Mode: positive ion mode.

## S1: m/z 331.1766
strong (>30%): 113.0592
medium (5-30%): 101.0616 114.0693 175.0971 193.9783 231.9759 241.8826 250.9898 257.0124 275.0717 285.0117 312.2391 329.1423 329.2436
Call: Tentative composition C16H27O7+. Much of the strong signal is not assigned to this ion. Retention time: 6.4 min.

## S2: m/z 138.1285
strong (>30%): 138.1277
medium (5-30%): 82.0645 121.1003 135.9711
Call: Likely formula C9H15N ([M+H]+, ion C9H16N+). Confidence 0.90. Retention time: 6.5 min.

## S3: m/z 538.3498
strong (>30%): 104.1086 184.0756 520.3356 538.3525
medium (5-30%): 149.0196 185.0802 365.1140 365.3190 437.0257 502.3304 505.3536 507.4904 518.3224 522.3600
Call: Neutral losses: H2O to 520.3356, 2 H2O to 502.3304. Probably LPC 18:1;O, C26H52NO8P, as [M+H]+. Retention time: 6.8 min.

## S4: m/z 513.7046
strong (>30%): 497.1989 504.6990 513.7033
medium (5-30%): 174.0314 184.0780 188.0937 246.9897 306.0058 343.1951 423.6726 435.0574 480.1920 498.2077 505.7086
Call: Unknown. Retention time: 7.4 min.

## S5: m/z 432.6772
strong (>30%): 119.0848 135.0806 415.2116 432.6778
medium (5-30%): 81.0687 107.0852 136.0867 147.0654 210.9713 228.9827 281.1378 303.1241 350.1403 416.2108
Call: No confident match or formula. Retention time: 7.5 min.

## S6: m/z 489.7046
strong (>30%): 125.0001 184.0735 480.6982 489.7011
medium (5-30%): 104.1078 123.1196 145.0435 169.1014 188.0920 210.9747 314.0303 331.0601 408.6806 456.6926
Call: Low-mass fragments fit 169.1014 C13H13+, 104.1078 C5H14NO+. Often a marker: 104.1078 (choline); isomers are possible. Retention time: 7.7 min.

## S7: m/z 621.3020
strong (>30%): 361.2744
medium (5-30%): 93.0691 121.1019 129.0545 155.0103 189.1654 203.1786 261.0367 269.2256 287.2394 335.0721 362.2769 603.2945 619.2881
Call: Probably LPI 20:4, C29H49O12P, as [M+H]+. Confidence 0.86. Retention time: 7.8 min.

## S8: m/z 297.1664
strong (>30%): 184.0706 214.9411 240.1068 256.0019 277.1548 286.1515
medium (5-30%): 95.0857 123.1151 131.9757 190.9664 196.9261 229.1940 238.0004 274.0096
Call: Low-mass fragments fit 95.0857 C7H11+. Retention time: 8.2 min.

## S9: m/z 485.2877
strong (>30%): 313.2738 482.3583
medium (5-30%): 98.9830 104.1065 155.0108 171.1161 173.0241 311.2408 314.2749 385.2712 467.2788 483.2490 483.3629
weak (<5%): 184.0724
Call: Probably LPG 16:0, C22H45O9P, as [M+H]+. Confidence 0.73. Retention time: 8.5 min.

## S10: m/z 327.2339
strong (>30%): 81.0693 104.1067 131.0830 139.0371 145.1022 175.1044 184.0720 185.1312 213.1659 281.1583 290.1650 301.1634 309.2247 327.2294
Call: Neutral losses: H2O to 309.2247. Low-mass fragments fit 145.1022 C11H13+, 104.1067 C5H14NO+. Often a marker: 104.1067 (choline); isomers are possible. Retention time: 8.5 min.

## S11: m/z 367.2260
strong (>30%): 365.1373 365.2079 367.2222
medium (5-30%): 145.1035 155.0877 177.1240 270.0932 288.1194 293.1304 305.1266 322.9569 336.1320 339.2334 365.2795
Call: No annotation. Retention time: 8.5 min.

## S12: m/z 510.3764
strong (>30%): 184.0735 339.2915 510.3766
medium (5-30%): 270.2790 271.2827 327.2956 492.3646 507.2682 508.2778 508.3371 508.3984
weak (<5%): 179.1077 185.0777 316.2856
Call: Neutral losses: H2O to 492.3646. Retention time: 8.6 min.

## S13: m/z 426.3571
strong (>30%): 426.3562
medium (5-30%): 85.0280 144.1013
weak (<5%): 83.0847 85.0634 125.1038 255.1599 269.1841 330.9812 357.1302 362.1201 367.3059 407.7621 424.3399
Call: Tentative composition C25H48NO4+. Class: Fatty Acyls. Confidence 0.89. Retention time: 8.8 min.

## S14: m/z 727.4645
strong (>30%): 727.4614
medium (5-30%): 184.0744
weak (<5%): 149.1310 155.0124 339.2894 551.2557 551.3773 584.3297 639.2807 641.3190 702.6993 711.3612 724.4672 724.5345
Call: Not annotated. Retention time: 8.9 min.

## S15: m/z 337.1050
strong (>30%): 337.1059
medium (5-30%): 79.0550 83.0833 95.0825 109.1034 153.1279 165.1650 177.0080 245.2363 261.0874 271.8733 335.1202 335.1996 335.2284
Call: Low-mass fragments fit 79.0550 C6H7+. Retention time: 9.2 min.

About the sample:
Sample origin: Mus musculus
Mass spectrometer: Bruker impact HD (Q-TOF)
Material: fetal liver
Time: embryonic day 17.5
Study: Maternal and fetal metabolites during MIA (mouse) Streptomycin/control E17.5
